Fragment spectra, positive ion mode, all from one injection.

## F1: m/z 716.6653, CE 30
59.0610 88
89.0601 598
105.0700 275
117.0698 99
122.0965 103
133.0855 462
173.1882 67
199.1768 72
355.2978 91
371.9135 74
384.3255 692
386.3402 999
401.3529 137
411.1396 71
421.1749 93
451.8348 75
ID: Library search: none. No formula scored well. Low-mass fragments fit 122.0965 C8H12N+, 117.0698 C9H9+, 105.0700 C8H9+, 89.0601 C4H9O2+. Often a marker: 89.0601 (polyethylene glycol unit); isomers are possible. RT 805 s.

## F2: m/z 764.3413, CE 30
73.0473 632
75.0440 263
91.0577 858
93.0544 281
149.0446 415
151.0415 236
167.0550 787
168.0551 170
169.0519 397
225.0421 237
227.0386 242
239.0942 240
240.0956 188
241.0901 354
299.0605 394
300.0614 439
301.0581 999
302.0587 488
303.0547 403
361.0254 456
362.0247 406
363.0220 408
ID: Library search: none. No formula scored well. Low-mass fragments fit 149.0446 C5H9O5+, 93.0544 C3H9O3+, 75.0440 C3H7O2+. The spectrum may be mixed. RT 803 s.

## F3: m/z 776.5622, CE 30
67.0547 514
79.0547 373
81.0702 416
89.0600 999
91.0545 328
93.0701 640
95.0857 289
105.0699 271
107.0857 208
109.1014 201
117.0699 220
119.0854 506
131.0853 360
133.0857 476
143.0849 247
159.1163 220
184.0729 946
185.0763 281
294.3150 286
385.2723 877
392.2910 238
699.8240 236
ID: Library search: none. No formula scored well. Low-mass fragments fit 133.0857 C6H13O3+, 131.0853 C10H11+, 119.0854 C9H11+, 117.0699 C9H9+, 109.1014 C8H13+, 107.0857 C8H11+, 105.0699 C8H9+, 95.0857 C7H11+, 93.0701 C7H9+, 91.0545 C7H7+, 89.0600 C4H9O2+, 81.0702 C6H9+, 79.0547 C6H7+, 67.0547 C5H7+. Often a marker: 133.0857 (polyethylene glycol unit), 91.0545 (benzyl or tropylium), 89.0600 (polyethylene glycol unit); isomers are possible. RT 807 s.

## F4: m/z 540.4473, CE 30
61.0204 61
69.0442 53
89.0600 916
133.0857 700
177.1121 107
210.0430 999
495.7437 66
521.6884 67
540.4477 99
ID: Ion formula C28H62NO8+; adduct and structure open. Class: Organooxygen compounds. Confidence 0.99. RT 807 s.

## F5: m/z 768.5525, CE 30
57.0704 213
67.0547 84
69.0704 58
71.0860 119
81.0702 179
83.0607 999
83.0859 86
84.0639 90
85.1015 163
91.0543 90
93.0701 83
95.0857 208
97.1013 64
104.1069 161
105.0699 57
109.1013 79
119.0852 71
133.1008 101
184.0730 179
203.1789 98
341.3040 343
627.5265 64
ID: Best ion formula, uncertain: C43H79NO8P+. RT 801 s.

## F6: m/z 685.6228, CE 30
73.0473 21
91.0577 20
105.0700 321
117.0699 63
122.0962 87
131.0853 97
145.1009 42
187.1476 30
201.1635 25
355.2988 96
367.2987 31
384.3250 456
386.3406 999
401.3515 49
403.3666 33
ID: Best ion formula, uncertain: C44H81N2O3+. RT 805 s.

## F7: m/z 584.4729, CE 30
53.9966 69
61.9378 80
89.0600 999 C4H9O2+
133.0857 698 C6H13O3+
153.0510 73
177.1116 169 C8H17O4+
214.1343 70
243.2489 92
268.3079 82
392.1860 80
468.6544 85
522.3647 82
ID: Best ion formula, uncertain: C30H66NO9+. This spectrum alone may not be enough to confirm it. Confidence 0.64. RT 802 s.
Structure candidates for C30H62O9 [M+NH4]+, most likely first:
CCCCCCCCCCCCCCOCCOCCOCCOCCOCCOCCOCCOCCO 26%
other 74%

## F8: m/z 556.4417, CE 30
50.9513 72
83.9022 60
89.0600 999 C4H9O2+
133.0857 533 C6H13O3+
143.1204 67
146.0719 67
177.1118 86 C8H17O4+
198.1842 61
208.1330 64 C12H18NO2+
286.2122 63
311.2942 105
381.7861 60
404.4482 90
495.9792 72
534.7495 74
ID: Best ion formula, uncertain: C28H62NO9+. This spectrum alone may not be enough to confirm it. Confidence 0.72. RT 806 s.
Structure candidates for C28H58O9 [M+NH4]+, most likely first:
Octaethylene glycol monododecyl ether, CCCCCCCCCCCCOCCOCCOCCOCCOCCOCCOCCOCCO 37%
other 63%

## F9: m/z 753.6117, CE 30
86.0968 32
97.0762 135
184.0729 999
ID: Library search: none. Formula candidates: C40H86N2O8P+ (score 0.08, explains 61%). Low-mass fragments fit 97.0762 C5H9N2+. RT 801 s.

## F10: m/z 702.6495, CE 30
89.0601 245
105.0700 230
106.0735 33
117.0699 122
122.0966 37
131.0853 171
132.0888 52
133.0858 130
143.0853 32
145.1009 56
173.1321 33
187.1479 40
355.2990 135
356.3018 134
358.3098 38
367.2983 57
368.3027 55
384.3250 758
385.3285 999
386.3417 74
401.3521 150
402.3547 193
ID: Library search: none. No formula scored well. Low-mass fragments fit 145.1009 C11H13+, 133.0858 C6H13O3+, 131.0853 C10H11+, 117.0699 C9H9+, 105.0700 C8H9+, 89.0601 C4H9O2+. Often a marker: 89.0601 (polyethylene glycol unit); isomers are possible. The spectrum may be mixed. RT 809 s.

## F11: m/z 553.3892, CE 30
66.9850 218 H3O2S+
97.1014 205 C7H13+
221.0286 224
313.1802 999 C15H30NaO3S+
347.2832 219
486.9243 247
ID: Best ion formula, uncertain: C30H58NaO5S+. This ion alone may not settle the call. Confidence 0.73. RT 802 s.

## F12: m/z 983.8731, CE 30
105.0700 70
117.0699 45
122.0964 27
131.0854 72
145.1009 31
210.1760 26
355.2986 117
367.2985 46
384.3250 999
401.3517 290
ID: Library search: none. No formula scored well. Low-mass fragments fit 131.0854 C10H11+, 105.0700 C8H9+. RT 807 s.

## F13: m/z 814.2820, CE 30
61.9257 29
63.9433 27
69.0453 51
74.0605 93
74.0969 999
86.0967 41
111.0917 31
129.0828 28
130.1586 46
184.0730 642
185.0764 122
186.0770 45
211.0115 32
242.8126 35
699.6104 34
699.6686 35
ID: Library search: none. No formula scored well. Low-mass fragments fit 74.0969 C4H12N+, 74.0605 C3H8NO+, 69.0453 C3H5N2+. RT 806 s.

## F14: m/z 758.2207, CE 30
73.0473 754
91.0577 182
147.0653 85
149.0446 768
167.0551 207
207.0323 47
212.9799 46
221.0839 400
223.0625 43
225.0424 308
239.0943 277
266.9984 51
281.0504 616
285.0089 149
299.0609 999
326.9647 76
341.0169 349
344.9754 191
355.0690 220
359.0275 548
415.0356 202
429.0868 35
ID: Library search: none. No formula scored well. Low-mass fragments fit 149.0446 C5H9O5+, 147.0653 C6H11O4+. RT 804 s.

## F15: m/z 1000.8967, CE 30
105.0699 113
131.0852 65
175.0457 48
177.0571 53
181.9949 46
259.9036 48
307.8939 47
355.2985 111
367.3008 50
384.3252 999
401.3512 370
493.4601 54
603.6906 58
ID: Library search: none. No formula scored well. Low-mass fragments fit 131.0852 C10H11+, 105.0699 C8H9+. RT 804 s.

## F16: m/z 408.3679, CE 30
56.9307 140
81.0188 618 CH5O4+
89.0600 999
94.0268 277
96.0649 157
133.0856 496
162.0027 165
195.1222 381 C8H19O5+
250.1765 152
ID: Best ion formula, uncertain: C22H50NO5+. This spectrum alone may not be enough to confirm it. Confidence 0.71. RT 803 s.
Structure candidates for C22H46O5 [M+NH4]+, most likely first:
2-[2-[2-(2-tetradecoxyethoxy)ethoxy]ethoxy]ethanol, CCCCCCCCCCCCCCOCCOCCOCCOCCO 19%
other 81%

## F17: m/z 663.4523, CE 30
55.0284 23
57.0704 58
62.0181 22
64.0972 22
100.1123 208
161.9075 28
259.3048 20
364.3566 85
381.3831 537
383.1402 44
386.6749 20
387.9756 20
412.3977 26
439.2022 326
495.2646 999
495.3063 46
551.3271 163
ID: Best ion formula, uncertain: C42H64O4P+. A better scan would help confirm this. RT 804 s.

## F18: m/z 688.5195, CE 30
51.0212 78
74.9751 90
89.0600 999 C4H9O2+
100.9447 89
105.0700 99 C8H9+
133.0856 548 C6H13O3+
163.0421 90
197.9203 99
231.9199 95
353.3441 90
358.3076 150
384.3246 116
511.1088 102
674.2261 96
ID: Ion C34H74NO12+, likely [M+NH4]+ of C34H70O12; structure open. Confidence 0.74. RT 806 s.
Structure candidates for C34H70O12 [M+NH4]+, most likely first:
CCCCCCCCCCCCOCCOCCOCCOCCOCCOCCOCCOCCOCCOCCOCCO 30%
CCCCCCCOCCOCCOCCOCCOCCOCCOCCOCCOCCOCCOCCOCCCCC 5%
CCCCCCOCCOCCOCCOCCOCCOCCOCCOCCOCCOCCOCCOCCCCCC 5%
CCCCCCCCCOCCOCCOCCOCCOCCOCCOCCOCCOCCOCCOCCOCCC 4%
CCCCCCCCOCCOCCOCCOCCOCCOCCOCCOCCOCCOCCOCCOCCCC 4%
other 52%

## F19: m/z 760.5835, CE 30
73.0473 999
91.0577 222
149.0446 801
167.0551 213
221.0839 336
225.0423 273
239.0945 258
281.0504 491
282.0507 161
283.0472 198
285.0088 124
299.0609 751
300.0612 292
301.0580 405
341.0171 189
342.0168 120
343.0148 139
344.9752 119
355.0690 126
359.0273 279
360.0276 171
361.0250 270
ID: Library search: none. No formula scored well. Low-mass fragments fit 149.0446 C5H9O5+. The spectrum may be mixed. RT 806 s.

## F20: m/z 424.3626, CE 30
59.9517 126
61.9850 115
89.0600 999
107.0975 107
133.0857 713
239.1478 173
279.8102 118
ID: Likely Laureth-5, CCCCCCCCCCCCOCCOCCOCCOCCOCCO or a close isomer (C22H46O6, [M+NH4]+). Class: Organooxygen compounds. Confidence 0.88. RT 803 s.
Structure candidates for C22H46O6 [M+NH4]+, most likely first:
Laureth-5, CCCCCCCCCCCCOCCOCCOCCOCCOCCO 34%
CCCCCCCCCCC(C)OCCOCCOCCOCCOCCO 6%
other 60%

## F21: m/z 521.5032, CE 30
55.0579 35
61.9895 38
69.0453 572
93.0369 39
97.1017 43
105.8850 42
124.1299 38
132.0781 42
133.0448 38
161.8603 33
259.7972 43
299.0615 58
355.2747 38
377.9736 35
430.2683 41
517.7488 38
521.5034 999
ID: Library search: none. Formula candidates: C33H65N2O2+ (score 0.22, explains 26%). Low-mass fragments fit 97.1017 C7H13+, 69.0453 C3H5N2+. RT 807 s.

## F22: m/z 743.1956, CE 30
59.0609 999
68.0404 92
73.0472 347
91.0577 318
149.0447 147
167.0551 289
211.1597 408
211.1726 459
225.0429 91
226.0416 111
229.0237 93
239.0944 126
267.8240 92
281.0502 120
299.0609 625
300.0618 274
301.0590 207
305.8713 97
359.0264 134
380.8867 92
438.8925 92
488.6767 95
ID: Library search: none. No formula scored well. Low-mass fragments fit 149.0447 C5H9O5+, 59.0609 C2H7N2+. RT 802 s.

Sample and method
MS platform: Thermo Q Exactive HF-X Orbitrap
Preparation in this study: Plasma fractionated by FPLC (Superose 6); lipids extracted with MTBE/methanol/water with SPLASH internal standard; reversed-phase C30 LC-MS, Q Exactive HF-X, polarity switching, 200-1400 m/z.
This injection: run type: pooled QC; method: reversed phase C30, polarity switching; material: Blood (plasma); sec fraction: QC Pool; sample source: Plasma VLDL Fraction
Study: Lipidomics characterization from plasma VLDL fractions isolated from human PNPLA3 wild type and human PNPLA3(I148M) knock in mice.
